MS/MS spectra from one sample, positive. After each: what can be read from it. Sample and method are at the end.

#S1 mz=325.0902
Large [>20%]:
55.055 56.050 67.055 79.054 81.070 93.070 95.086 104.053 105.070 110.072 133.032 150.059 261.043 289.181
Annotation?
Likely formula C11H20N2O5S2 ([M+H]+, ion C11H21N2O5S2+). Likely class: Carboxylic acids and derivatives. It comes off at 4.6 min.
Fragment ions: 55.055 = C4H7+; 56.050 = C3H6N+; 67.055 = C5H7+; 79.054 = C6H7+; 81.070 = C6H9+; 93.070 = C7H9+; 95.086 = C7H11+; 104.053 = C4H10NS+; 105.070 = C8H9+; 133.032 = C5H9O2S+; 150.059 = C5H12NO2S+
Possible structures for C11H20N2O5S2 [M+H]+ (probability): CSCCC(NC(=O)NC(CCSC)C(=O)O)C(=O)O 30%; other 70%

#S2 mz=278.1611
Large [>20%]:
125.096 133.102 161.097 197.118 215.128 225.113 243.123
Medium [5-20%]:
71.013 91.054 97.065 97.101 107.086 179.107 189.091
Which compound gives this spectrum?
Likely formula C12H20O6 ([M+NH4]+, ion C12H24NO6+). A better scan would help confirm this. It comes off at 4.5 min.
Fragment ions: 71.013 = C3H3O2+; 91.054 = C7H7+; 97.065 = C6H9O+; 97.101 = C7H13+; 107.086 = C8H11+; 125.096 = C8H13O+; 133.102 = C10H13+; 161.097 = C11H13O+; 179.107 = C11H15O2+; 189.091 = C12H13O2+; 197.118 = C11H17O3+; 215.128 = C11H19O4+; 225.113 = C12H17O4+; 243.123 = C12H19O5+
Possible structures for C12H20O6 [M+NH4]+ (probability): O=C(O)CCCCCCCC(=O)CC(O)C(=O)O (in silico) 11%; 8-[(2S,4S)-2,4-dihydroxy-3-oxooxolan-2-yl]octanoic acid, O=C(O)CCCCCCCC1(O)OCC(O)C1=O 7%; other 82%

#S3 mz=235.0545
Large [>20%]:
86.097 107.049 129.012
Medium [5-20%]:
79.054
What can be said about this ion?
Best ion formula, uncertain: C11H11N2O2S+. It comes off at 4.7 min.
Fragment ions: 79.054 = C6H7+; 107.049 = C7H7O+; 129.012 = C4H5N2OS+

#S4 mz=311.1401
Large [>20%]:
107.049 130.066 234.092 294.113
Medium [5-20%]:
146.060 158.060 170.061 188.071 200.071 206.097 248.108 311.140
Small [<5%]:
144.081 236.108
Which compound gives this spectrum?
Tentatively O=C(O)C(Cc1c[nH]c2ccccc12)NCc1ccc(O)cc1 or a related isomer (C18H18N2O3, [M+H]+). It comes off at 4.5 min.
Fragment ions: 107.049 = C7H7O+; 130.066 = C9H8N+; 144.081 = C10H10N+; 146.060 = C9H8NO+; 158.060 = C10H8NO+; 170.061 = C11H8NO+; 188.071 = C11H10NO2+; 200.071 = C12H10NO2+; 206.097 = C15H12N+; 234.092 = C16H12NO+; 248.108 = C17H14NO+; 294.113 = C18H16NO3+; 311.140 = C18H19N2O3+ (precursor)
Possible structures for C18H18N2O3 [M+H]+ (probability): O=C(O)C(Cc1c[nH]c2ccccc12)NCc1ccc(O)cc1 31%; other 69%

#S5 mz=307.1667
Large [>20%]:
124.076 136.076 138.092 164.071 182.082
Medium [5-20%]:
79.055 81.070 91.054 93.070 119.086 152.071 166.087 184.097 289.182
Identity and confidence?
Best ion formula, uncertain: C16H23N2O4+. It comes off at 4.5 min.
Fragment ions: 79.055 = C6H7+; 81.070 = C6H9+; 91.054 = C7H7+; 93.070 = C7H9+; 119.086 = C9H11+; 124.076 = C7H10NO+; 136.076 = C8H10NO+; 138.092 = C8H12NO+; 152.071 = C8H10NO2+; 164.071 = C9H10NO2+; 166.087 = C9H12NO2+; 182.082 = C9H12NO3+; 184.097 = C9H14NO3+

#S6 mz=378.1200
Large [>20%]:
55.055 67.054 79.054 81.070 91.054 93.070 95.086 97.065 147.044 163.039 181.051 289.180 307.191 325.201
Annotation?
Best ion formula, uncertain: C18H20NO8+. It comes off at 4.6 min.
Fragment ions: 55.055 = C4H7+; 67.054 = C5H7+; 79.054 = C6H7+; 81.070 = C6H9+; 91.054 = C7H7+; 93.070 = C7H9+; 95.086 = C7H11+; 97.065 = C6H9O+; 147.044 = C9H7O2+; 163.039 = C9H7O3+; 181.051 = C9H9O4+

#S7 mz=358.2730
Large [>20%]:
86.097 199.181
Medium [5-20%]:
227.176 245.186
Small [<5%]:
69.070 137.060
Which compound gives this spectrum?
Likely formula C18H35N3O4 ([M+H]+, ion C18H36N3O4+). It comes off at 4.5 min.
Fragment ions: 69.070 = C5H9+; 86.097 = C5H12N+; 137.060 = C8H9O2+; 199.181 = C11H23N2O+; 227.176 = C12H23N2O2+; 245.186 = C12H25N2O3+
Possible structures for C18H35N3O4 [M+H]+ (probability): Leu-leu-leu, CC(C)CC(N)C(=O)NC(CC(C)C)C(=O)NC(CC(C)C)C(=O)O 15%; Ile-Ile-Ile, CCC(C)C(N)C(=O)NC(C(=O)NC(C(=O)O)C(C)CC)C(C)CC 4%; other 81%

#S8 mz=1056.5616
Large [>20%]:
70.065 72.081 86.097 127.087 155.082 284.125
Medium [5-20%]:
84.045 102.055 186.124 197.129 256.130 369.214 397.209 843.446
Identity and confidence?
Best ion formula, uncertain: C46H78N11O17+. It comes off at 4.6 min.
Fragment ions: 70.065 = C4H8N+; 72.081 = C4H10N+; 84.045 = C4H6NO+; 86.097 = C5H12N+; 102.055 = C4H8NO2+; 127.087 = C6H11N2O+; 155.082 = C7H11N2O2+; 186.124 = C8H16N3O2+; 197.129 = C10H17N2O2+

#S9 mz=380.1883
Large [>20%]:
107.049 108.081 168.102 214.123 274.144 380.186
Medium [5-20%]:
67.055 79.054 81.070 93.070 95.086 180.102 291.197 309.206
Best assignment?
Fragments with one fitting formula: 108.081 C7H10N+, 95.086 C7H11+, 93.070 C7H9+, 81.070 C6H9+, 79.054 C6H7+, 67.055 C5H7+. Candidate ion formulas, none certain: C23H26NO4+ 0.23; C20H30NO4S+ 0.19. It comes off at 4.4 min.

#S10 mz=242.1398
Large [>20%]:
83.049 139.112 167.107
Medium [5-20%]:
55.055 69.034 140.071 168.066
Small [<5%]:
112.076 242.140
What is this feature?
Ion formula C12H20NO4+; adduct and structure open. Likely class: Carboxylic acids and derivatives. A better scan would help confirm this. It comes off at 4.6 min.
Fragment ions: 55.055 = C4H7+; 69.034 = C4H5O+; 83.049 = C5H7O+; 139.112 = C9H15O+; 140.071 = C7H10NO2+; 167.107 = C10H15O2+; 168.066 = C8H10NO3+; 242.140 = C12H20NO4+ (precursor)

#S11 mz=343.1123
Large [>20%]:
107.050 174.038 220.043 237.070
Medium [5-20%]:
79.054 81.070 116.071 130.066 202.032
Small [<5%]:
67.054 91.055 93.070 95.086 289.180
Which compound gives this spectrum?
Candidate ion formulas, none certain: C18H19N2O3S+ 0.60. The first would be C18H18N2O3S as [M+H]+. If C18H19N2O3S+: fragment formulas: 237.070 C11H13N2O2S+, 220.043 C11H10NO2S+, 202.032 C11H8NOS+, 174.038 C10H8NS+, 130.066 C9H8N+, 116.071 C5H10NO2+, 107.050 C7H7O+, 95.086 C7H11+, 93.070 C7H9+, 91.055 C7H7+, 81.070 C6H9+, 79.054 C6H7+, 67.054 C5H7+. It comes off at 4.5 min.

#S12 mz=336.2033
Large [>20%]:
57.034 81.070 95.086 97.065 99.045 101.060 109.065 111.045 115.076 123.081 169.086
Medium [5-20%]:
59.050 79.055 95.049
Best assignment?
Likely formula C15H26O7 ([M+NH4]+, ion C15H30NO7+). It comes off at 4.5 min.
Fragment ions: 57.034 = C3H5O+; 59.050 = C3H7O+; 79.055 = C6H7+; 81.070 = C6H9+; 95.049 = C6H7O+; 95.086 = C7H11+; 97.065 = C6H9O+; 99.045 = C5H7O2+; 101.060 = C5H9O2+; 109.065 = C7H9O+; 111.045 = C6H7O2+; 115.076 = C6H11O2+; 123.081 = C8H11O+; 169.086 = C9H13O3+

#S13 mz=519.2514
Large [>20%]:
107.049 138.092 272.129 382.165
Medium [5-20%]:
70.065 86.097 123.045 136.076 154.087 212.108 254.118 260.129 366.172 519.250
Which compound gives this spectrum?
Fragments with one fitting formula: 86.097 C5H12N+, 70.065 C4H8N+. It comes off at 4.4 min.

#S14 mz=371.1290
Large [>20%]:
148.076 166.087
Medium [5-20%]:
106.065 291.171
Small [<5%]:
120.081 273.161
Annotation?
Best ion formula, uncertain: C16H23N2O6S+. Another ion of the same compound would help confirm this. It comes off at 4.5 min.
Fragment ions: 106.065 = C7H8N+; 120.081 = C8H10N+; 148.076 = C9H10NO+; 166.087 = C9H12NO2+; 273.161 = C16H21N2O2+; 291.171 = C16H23N2O3+

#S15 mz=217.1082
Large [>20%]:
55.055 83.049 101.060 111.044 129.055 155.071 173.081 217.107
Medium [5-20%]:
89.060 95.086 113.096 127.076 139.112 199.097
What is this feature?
Tentatively Lactone G (AA-DEG), O=C1CCCCC(=O)OCCOCCO1 (C10H16O5, [M+H]+). A better scan would help confirm this. It comes off at 4.5 min.
Fragment ions: 55.055 = C4H7+; 83.049 = C5H7O+; 89.060 = C4H9O2+; 95.086 = C7H11+; 101.060 = C5H9O2+; 111.044 = C6H7O2+; 113.096 = C7H13O+; 127.076 = C7H11O2+; 129.055 = C6H9O3+; 139.112 = C9H15O+; 155.071 = C8H11O3+; 173.081 = C8H13O4+; 199.097 = C10H15O4+; 217.107 = C10H17O5+ (precursor)
Possible structures for C10H16O5 [M+H]+ (probability): Lactone G (AA-DEG), O=C1CCCCC(=O)OCCOCCO1 58%; other 42%

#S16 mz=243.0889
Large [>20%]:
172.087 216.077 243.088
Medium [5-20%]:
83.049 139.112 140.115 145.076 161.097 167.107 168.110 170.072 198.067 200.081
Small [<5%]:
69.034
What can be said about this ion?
[M+H]+ of C12H10N4O2, probably lumichrome, Cc1cc2nc3[nH]c(=O)[nH]c(=O)c3nc2cc1C. It comes off at 4.6 min.
Fragment ions: 69.034 = C4H5O+; 83.049 = C5H7O+; 145.076 = C9H9N2+; 170.072 = C10H8N3+; 172.087 = C10H10N3+; 198.067 = C11H8N3O+; 200.081 = C11H10N3O+; 216.077 = C11H10N3O2+; 243.088 = C12H11N4O2+ (precursor)
Possible structures for C12H10N4O2 [M+H]+ (probability): lumichrome, Cc1cc2nc3[nH]c(=O)[nH]c(=O)c3nc2cc1C 77%; Cc1cc2nc3[nH]c(=O)c(=O)[nH]c3nc2cc1C 6%; 8,9-dimethyl-1H-pyrimido[5,4-c]cinnoline-2,4-dione, Cc1cc2nnc3c(=O)[nH]c(=O)[nH]c3c2cc1C 3%; other 14%

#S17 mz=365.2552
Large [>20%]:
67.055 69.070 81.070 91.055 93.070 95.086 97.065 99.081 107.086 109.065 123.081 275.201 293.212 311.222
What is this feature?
Likely formula C18H36O7 ([M+H]+, ion C18H37O7+). It comes off at 4.5 min.
Fragment ions: 67.055 = C5H7+; 69.070 = C5H9+; 81.070 = C6H9+; 91.055 = C7H7+; 93.070 = C7H9+; 95.086 = C7H11+; 97.065 = C6H9O+; 99.081 = C6H11O+; 107.086 = C8H11+; 109.065 = C7H9O+; 123.081 = C8H11O+; 275.201 = C18H27O2+; 293.212 = C18H29O3+; 311.222 = C18H31O4+

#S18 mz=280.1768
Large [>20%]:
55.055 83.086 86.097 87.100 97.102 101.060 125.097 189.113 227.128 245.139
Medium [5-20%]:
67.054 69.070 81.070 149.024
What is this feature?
Best ion formula, uncertain: C12H26NO6+. A better scan would help confirm this. It comes off at 4.5 min.
Fragment ions: 55.055 = C4H7+; 67.054 = C5H7+; 69.070 = C5H9+; 81.070 = C6H9+; 83.086 = C6H11+; 97.102 = C7H13+; 101.060 = C5H9O2+; 125.097 = C8H13O+; 189.113 = C9H17O4+; 227.128 = C12H19O4+; 245.139 = C12H21O5+

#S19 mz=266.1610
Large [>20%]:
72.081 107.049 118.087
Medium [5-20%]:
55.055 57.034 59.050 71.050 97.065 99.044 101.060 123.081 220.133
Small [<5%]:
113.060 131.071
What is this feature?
Best ion formula, uncertain: C11H24NO6+. Another ion of the same compound would help confirm this. It comes off at 4.5 min.
Fragment ions: 55.055 = C4H7+; 57.034 = C3H5O+; 59.050 = C3H7O+; 71.050 = C4H7O+; 72.081 = C4H10N+; 97.065 = C6H9O+; 99.044 = C5H7O2+; 101.060 = C5H9O2+; 107.049 = C7H7O+; 113.060 = C6H9O2+; 118.087 = C5H12NO2+; 123.081 = C8H11O+; 131.071 = C6H11O3+

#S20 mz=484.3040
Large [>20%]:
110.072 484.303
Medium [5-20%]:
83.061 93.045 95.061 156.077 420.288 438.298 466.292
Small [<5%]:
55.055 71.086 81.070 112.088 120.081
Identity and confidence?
Likely formula C24H41N3O7 ([M+H]+, ion C24H42N3O7+). A better scan would help confirm this. It comes off at 4.7 min.
Fragment ions: 55.055 = C4H7+; 71.086 = C5H11+; 81.070 = C6H9+; 83.061 = C4H7N2+; 93.045 = C5H5N2+; 95.061 = C5H7N2+; 110.072 = C5H8N3+; 112.088 = C5H10N3+; 120.081 = C8H10N+; 156.077 = C6H10N3O2+; 420.288 = C23H38N3O4+; 438.298 = C23H40N3O5+; 466.292 = C24H40N3O6+; 484.303 = C24H42N3O7+ (precursor)

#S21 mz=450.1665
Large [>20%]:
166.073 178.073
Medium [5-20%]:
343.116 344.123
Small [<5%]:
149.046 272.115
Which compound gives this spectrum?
Candidate ion formulas, none certain: C24H24N3O6+ 0.25. It comes off at 4.4 min.

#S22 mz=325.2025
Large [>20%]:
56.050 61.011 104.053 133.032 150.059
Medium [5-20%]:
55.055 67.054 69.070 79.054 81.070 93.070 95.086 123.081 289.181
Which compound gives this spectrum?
Best ion formula, uncertain: C18H29O5+. A better scan would help confirm this. Much of the strong signal is not assigned to this ion. It comes off at 4.6 min.

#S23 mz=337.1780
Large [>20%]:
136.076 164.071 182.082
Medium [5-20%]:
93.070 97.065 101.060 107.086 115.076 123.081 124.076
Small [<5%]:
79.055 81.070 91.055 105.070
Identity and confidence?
Best ion formula, uncertain: C17H25N2O5+. A better scan would help confirm this. It comes off at 4.6 min.
Fragment ions: 79.055 = C6H7+; 81.070 = C6H9+; 91.055 = C7H7+; 93.070 = C7H9+; 97.065 = C6H9O+; 101.060 = C5H9O2+; 105.070 = C8H9+; 107.086 = C8H11+; 115.076 = C6H11O2+; 123.081 = C8H11O+; 124.076 = C7H10NO+; 136.076 = C8H10NO+; 164.071 = C9H10NO2+; 182.082 = C9H12NO3+

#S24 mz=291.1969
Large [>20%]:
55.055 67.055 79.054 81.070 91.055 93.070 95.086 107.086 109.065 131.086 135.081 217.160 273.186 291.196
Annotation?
Losses from the precursor: H2O to 273.186. Fragments with one fitting formula: 131.086 C10H11+, 95.086 C7H11+, 93.070 C7H9+, 91.055 C7H7+, 81.070 C6H9+, 79.054 C6H7+, 67.055 C5H7+, 55.055 C4H7+. It comes off at 4.4 min.

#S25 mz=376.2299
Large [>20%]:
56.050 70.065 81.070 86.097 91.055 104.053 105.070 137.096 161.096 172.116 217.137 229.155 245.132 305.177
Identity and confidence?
Likely formula C17H33N3O4S ([M+H]+, ion C17H34N3O4S+). It comes off at 4.5 min.
Fragment ions: 56.050 = C3H6N+; 70.065 = C4H8N+; 81.070 = C6H9+; 86.097 = C5H12N+; 91.055 = C7H7+; 104.053 = C4H10NS+; 105.070 = C8H9+; 137.096 = C9H13O+; 161.096 = C11H13O+; 172.116 = C9H18NS+; 217.137 = C10H21N2OS+; 229.155 = C11H21N2O3+; 245.132 = C11H21N2O2S+; 305.177 = C15H29O4S+

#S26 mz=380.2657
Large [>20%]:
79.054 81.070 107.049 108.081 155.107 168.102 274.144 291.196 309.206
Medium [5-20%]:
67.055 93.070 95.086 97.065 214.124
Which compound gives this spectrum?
Best ion formula, uncertain: C18H38NO7+. Another ion of the same compound would help confirm this. It comes off at 4.4 min.
Fragment ions: 67.055 = C5H7+; 79.054 = C6H7+; 81.070 = C6H9+; 93.070 = C7H9+; 95.086 = C7H11+; 97.065 = C6H9O+; 107.049 = C7H7O+; 108.081 = C7H10N+; 155.107 = C9H15O2+; 168.102 = C9H14NO2+; 291.196 = C18H27O3+; 309.206 = C18H29O4+

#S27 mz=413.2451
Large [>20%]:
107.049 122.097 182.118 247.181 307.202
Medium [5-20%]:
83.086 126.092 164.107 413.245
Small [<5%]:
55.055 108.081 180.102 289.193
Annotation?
Best ion formula, uncertain: C24H33N2O4+. It comes off at 4.5 min.
Fragment ions: 83.086 = C6H11+; 107.049 = C7H7O+; 108.081 = C7H10N+; 122.097 = C8H12N+; 126.092 = C7H12NO+; 164.107 = C10H14NO+; 182.118 = C10H16NO2+; 247.181 = C15H23N2O+; 289.193 = C17H25N2O2+; 307.202 = C17H27N2O3+; 413.245 = C24H33N2O4+ (precursor)

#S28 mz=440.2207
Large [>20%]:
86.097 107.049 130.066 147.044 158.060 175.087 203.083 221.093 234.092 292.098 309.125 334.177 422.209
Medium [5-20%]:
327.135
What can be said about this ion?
Losses from the precursor: H2O to 422.209. Fragments with one fitting formula: 130.066 C9H8N+, 86.097 C5H12N+. Candidate ion formulas, none certain: C24H30N3O5+ 0.41. It comes off at 4.5 min.

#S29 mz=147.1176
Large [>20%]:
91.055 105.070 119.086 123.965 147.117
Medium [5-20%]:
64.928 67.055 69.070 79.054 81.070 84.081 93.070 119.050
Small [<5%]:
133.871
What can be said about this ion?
Ion formula C11H15+; adduct and structure open. A better scan would help confirm this. It comes off at 4.7 min.
Fragment ions: 67.055 = C5H7+; 69.070 = C5H9+; 79.054 = C6H7+; 81.070 = C6H9+; 91.055 = C7H7+; 93.070 = C7H9+; 105.070 = C8H9+; 119.086 = C9H11+; 147.117 = C11H15+ (precursor)

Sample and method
Sample origin: Mus musculus
Mass spectrometer: Q Exactive
Title: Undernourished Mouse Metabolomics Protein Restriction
